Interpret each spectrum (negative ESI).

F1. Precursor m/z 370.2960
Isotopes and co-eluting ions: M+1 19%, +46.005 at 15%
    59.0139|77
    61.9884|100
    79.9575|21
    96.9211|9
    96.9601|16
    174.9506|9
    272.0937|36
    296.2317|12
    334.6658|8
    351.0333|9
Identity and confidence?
Ion formula probably C21H40NO4-. Confidence 0.85. RT 42 s. Collision energy 77.
Peak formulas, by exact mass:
  59.0139 = C2H3O2-

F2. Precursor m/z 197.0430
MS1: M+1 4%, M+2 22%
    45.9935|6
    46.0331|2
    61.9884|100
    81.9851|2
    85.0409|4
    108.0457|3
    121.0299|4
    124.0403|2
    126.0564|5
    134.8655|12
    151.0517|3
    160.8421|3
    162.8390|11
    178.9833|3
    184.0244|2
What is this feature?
Ion formula probably C7H10NaO5-. This ion alone may not settle the call. Much of the strong signal is not assigned to this ion. RT 222 s. Collision energy 77.

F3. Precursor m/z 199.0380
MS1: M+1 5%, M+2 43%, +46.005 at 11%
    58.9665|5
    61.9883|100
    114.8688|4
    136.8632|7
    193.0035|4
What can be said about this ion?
Likely inorganic or metal-containing ion. This scan alone may not settle the call. Confidence 0.78. RT 228 s. Collision energy 77.

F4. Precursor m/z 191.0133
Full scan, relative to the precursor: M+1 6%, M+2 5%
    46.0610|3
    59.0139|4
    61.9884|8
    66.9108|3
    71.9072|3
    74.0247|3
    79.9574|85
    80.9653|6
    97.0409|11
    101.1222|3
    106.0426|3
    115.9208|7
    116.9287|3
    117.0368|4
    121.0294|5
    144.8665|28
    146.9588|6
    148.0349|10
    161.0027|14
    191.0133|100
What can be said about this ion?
Ion formula probably C5H7N2O4S-. Confidence 0.70. RT 231 s. Collision energy 77.
Peak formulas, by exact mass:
  191.0133 = C5H7N2O4S- (precursor)
  161.0027 = C4H5N2O3S- (loss of CH2O)
  97.0409 = C4H5N2O- (loss of CH2O3S)
  80.9653 = HO3S- (loss of C5H6N2O)
  59.0139 = C2H3O2- (loss of C3H4N2O2S)

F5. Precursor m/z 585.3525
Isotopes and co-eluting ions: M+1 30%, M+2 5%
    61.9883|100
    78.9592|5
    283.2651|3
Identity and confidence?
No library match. Candidate ion formulas, none certain: C26H54N2O10P- 0.19. RT 234 s. Collision energy 77.

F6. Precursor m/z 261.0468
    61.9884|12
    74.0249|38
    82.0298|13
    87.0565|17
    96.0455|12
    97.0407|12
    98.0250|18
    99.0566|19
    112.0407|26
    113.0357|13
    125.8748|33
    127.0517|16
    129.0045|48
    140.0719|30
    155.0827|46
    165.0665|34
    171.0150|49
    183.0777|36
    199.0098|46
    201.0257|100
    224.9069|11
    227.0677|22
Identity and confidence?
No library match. No formula scored well. Losses from the precursor: C2H4O2 to 201.0257, C5H8O4 to 129.0045. Small ions: 82.0298 C4H4NO-, 74.0249 C2H4NO2-. The spectrum may be mixed. RT 272 s. Collision energy 77.

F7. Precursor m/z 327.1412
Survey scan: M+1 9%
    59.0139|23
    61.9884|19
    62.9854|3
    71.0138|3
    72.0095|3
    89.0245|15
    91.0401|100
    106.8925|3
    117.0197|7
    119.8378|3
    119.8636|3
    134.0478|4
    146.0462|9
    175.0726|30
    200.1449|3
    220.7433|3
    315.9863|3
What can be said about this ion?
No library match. Candidate ion formulas, none certain: C11H23N2O9- 0.85. Under C11H23N2O9-: fragments: 175.0726 C6H11N2O4-, 146.0462 C5H8NO4-, 117.0197 C4H5O4-, 91.0401 C3H7O3-, 89.0245 C3H5O3-, 59.0139 C2H3O2-. RT 307 s. Collision energy 77.

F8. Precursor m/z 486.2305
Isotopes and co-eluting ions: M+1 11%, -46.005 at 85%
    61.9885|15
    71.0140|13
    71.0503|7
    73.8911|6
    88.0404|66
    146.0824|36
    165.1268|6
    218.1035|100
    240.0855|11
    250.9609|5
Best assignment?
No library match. Candidate ion formulas, none certain: C18H36N3O12- 0.84. Under C18H36N3O12-: peaks explained: 218.1035 C9H16NO5-, 146.0824 C6H12NO3-, 88.0404 C3H6NO2-, 71.0503 C4H7O-, 71.0140 C3H3O2-. RT 310 s. Collision energy 77.

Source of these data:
Sample origin: Mus musculus
Acquired on: Thermo orbitrap exploris 240
Material: differentiated brown adipocytes
Genotype: control (empty vector)
Time: 6 h
Treatment: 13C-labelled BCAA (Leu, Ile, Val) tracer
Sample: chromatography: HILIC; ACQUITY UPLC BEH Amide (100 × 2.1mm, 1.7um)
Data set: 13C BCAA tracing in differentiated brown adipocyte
